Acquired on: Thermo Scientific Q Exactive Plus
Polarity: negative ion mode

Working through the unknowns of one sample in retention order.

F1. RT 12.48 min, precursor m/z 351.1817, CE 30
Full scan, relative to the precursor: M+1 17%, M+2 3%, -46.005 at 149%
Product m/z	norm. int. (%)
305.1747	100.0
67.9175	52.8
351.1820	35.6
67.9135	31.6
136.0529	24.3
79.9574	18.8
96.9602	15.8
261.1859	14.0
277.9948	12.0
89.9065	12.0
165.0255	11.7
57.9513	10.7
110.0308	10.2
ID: Ion formula probably C19H27O6-.

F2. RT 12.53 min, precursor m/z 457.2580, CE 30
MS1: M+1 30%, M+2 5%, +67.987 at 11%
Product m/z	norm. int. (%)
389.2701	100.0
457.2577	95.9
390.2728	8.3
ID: Ion formula probably C25H38NaO6-. Another ion of the same compound would help confirm this.
Assigned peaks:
457.2577 = precursor
389.2701 = C24H37O4-

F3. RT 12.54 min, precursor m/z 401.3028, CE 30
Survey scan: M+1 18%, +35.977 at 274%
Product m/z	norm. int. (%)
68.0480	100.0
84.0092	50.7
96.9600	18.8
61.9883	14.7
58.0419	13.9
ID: Ion formula probably C21H41N2O5-. Another ion of the same compound would help confirm this.

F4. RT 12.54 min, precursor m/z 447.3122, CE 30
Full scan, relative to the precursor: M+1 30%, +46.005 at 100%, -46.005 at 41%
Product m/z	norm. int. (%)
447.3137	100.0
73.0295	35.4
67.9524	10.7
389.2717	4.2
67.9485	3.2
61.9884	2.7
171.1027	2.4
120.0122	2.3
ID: The ion is C27H43O5-. A better scan would help confirm this.
Assigned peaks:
447.3137 = precursor
171.1027 = C9H15O3-
73.0295 = C3H5O2-

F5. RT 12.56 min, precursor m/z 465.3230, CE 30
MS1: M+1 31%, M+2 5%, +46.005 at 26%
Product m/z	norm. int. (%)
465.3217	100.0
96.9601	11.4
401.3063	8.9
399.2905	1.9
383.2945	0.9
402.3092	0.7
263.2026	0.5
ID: Ion formula probably C27H45O6-.

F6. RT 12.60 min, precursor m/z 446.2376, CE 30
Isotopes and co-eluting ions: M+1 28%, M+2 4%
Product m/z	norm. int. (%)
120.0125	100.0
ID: Ion C25H36NO4S-, likely [M-H]- of C25H37NO4S; structure open. A better scan would help confirm this.
Assigned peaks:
120.0125 = C3H6NO2S-

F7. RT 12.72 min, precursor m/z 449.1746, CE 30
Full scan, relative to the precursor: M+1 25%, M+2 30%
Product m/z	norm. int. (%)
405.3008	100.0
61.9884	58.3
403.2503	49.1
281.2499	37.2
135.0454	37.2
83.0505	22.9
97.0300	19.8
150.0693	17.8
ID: No confident match or formula.

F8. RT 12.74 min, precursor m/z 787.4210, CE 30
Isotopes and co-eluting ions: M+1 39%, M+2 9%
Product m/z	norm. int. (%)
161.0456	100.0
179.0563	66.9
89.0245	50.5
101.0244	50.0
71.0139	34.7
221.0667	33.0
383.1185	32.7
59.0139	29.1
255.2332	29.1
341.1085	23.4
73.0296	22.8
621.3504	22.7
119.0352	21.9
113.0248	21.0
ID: Not annotated.

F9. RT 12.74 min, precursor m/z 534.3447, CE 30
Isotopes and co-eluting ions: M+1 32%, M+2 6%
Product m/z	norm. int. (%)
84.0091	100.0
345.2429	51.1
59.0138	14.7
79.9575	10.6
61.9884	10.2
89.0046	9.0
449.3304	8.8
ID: Ranked ion formulas (unconfirmed): C30H48NO7- 0.81. If C30H48NO7-: main product ions: 345.2429 C22H33O3-, 84.0091 C3H2NO2-, 59.0138 C2H3O2-.

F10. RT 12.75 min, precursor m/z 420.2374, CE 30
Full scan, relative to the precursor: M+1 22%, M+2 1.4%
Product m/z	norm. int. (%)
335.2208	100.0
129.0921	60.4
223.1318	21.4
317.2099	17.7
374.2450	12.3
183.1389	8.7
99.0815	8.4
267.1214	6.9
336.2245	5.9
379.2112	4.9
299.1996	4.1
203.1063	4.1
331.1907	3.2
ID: No annotation.

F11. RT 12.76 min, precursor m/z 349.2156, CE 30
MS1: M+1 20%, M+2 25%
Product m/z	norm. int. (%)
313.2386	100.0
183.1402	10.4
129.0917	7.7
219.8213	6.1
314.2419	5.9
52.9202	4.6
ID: Ion C18H34ClO4-, likely [M+Cl]- of C18H34O4; structure open. Class: Fatty Acyls.
Assigned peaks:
313.2386 = C18H33O4-
129.0917 = C7H13O2-

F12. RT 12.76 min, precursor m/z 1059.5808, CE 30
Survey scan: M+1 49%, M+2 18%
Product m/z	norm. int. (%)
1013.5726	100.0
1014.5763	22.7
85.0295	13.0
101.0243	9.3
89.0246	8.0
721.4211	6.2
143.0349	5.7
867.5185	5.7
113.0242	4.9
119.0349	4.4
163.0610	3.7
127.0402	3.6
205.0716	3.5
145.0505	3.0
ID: Precursor loses CH2O2 to 1013.5726.

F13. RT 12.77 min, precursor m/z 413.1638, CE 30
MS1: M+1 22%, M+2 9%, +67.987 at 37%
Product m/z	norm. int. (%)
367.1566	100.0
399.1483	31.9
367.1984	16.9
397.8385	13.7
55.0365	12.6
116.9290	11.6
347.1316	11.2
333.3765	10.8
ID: Precursor loses CH2O2 to 367.1566. Ranked ion formulas (unconfirmed): C23H26ClN2O3- 0.49.

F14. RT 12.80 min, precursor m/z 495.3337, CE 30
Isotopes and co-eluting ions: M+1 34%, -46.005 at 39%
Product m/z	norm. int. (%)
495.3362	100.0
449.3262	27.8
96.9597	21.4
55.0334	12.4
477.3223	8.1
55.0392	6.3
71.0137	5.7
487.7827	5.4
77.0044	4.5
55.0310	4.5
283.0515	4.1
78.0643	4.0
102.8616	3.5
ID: Precursor loses H2O to 477.3223.

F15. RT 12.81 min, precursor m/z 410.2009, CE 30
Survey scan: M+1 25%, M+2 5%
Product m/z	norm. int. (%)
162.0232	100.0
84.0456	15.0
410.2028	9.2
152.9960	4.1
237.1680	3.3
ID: Ion C21H32NO5S-, likely [M-H]- of C21H33NO5S; structure open.
Assigned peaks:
410.2028 = precursor
162.0232 = C5H8NO3S-
84.0456 = C4H6NO-

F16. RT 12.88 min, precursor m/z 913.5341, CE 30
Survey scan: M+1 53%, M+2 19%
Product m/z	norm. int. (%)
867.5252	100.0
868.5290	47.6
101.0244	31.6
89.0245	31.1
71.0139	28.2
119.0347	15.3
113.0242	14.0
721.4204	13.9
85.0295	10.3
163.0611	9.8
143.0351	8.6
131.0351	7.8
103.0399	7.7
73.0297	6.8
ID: Precursor loses CH2O2 to 867.5252.

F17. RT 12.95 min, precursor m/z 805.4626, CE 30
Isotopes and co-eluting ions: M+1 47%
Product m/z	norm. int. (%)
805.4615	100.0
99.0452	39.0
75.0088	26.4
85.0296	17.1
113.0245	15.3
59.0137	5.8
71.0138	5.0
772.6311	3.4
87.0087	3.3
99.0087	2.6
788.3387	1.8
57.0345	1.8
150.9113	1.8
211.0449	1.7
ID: No annotation.

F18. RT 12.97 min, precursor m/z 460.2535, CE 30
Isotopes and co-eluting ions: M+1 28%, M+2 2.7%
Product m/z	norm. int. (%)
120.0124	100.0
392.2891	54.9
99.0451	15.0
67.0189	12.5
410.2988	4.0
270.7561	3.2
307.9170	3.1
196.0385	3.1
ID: No annotation.

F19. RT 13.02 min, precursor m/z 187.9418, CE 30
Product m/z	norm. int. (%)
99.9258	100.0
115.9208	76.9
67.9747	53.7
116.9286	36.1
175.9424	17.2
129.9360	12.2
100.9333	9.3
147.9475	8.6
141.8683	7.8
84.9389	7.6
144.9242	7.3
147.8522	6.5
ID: Likely inorganic or metal-containing ion.

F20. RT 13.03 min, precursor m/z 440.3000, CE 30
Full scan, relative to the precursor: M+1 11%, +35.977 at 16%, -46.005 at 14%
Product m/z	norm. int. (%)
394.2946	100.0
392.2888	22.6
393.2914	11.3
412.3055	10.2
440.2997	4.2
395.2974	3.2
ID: Ion formula probably C22H43NNaO6-. Another ion of the same compound would help confirm this.
Assigned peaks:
440.2997 = precursor
412.3055 = C21H43NNaO5-
394.2946 = C21H41NNaO4-

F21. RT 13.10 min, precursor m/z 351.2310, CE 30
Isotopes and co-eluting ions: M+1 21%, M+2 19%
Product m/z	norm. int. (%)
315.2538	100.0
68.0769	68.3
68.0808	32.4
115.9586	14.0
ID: Tentatively 9,10-Dihydroxystearic acid, CCCCCCCCC(O)C(O)CCCCCCCC(=O)O or a related isomer (C18H36O4, [M+Cl]-). Much of the strong signal is not assigned to this ion.

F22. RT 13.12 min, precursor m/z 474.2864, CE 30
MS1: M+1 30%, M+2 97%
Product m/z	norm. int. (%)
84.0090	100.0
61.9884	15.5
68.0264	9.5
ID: Ion formula probably C27H40NO6-.
Assigned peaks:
84.0090 = C3H2NO2-

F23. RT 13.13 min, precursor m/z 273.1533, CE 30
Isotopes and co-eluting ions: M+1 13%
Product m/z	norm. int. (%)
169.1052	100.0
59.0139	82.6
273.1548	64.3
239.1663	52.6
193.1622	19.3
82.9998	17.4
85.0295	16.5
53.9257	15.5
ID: Precursor loses H2S to 239.1663.

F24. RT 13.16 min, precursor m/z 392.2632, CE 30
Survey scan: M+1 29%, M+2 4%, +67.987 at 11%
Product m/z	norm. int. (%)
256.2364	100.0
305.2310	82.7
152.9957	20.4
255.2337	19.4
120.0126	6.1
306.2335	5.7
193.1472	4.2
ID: Ion C23H38NO2S-, likely [M-H]- of C23H39NO2S; structure open.

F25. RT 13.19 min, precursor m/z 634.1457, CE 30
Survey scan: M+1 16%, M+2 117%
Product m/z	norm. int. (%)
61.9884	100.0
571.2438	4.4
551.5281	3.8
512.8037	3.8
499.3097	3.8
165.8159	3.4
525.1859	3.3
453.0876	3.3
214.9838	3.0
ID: Ranked ion formulas (unconfirmed): C25H34NO14P2- 0.10.

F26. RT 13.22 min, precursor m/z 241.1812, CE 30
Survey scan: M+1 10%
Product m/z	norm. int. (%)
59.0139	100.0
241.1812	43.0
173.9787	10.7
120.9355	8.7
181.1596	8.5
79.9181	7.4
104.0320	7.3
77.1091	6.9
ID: Ion C14H25O3-, likely [M-H]- of C14H26O3; structure open. A better scan would help confirm this.
Assigned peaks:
241.1812 = precursor
181.1596 = C12H21O-
59.0139 = C2H3O2-

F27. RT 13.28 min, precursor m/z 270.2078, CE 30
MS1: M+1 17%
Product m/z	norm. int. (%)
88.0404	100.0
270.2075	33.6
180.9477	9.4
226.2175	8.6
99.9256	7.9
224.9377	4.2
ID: Likely N-Dodecanoyl-N-methylglycine, CCCCCCCCCCCC(=O)N(C)CC(=O)O or a close isomer (C15H29NO3, [M-H]-). Class: Carboxylic acids and derivatives.
Assigned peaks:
270.2075 = precursor
226.2175 = C14H28NO-
88.0404 = C3H6NO2-
Candidates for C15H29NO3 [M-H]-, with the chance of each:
N-Dodecanoyl-N-methylglycine, CCCCCCCCCCCC(=O)N(C)CC(=O)O, p=45%
2-(dodecanoylamino)propanoic acid, CCCCCCCCCCCC(=O)NC(C)C(=O)O, p=6%
other, p=49%

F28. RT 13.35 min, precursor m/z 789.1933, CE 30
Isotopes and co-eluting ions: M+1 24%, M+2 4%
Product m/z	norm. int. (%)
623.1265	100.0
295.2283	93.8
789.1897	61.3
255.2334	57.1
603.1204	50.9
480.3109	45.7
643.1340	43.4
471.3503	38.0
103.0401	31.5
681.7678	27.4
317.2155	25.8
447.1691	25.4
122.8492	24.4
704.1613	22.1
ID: Precursor loses C6H10O4 to 643.1340.

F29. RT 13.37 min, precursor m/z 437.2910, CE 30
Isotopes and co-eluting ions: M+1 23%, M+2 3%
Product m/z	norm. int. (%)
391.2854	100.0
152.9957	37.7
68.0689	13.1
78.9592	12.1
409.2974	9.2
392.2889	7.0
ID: The ion is C25H41O6-. Class: Steroids and steroid derivatives. A better scan would help confirm this.
Assigned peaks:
409.2974 = C24H41O5-
391.2854 = C24H39O4-
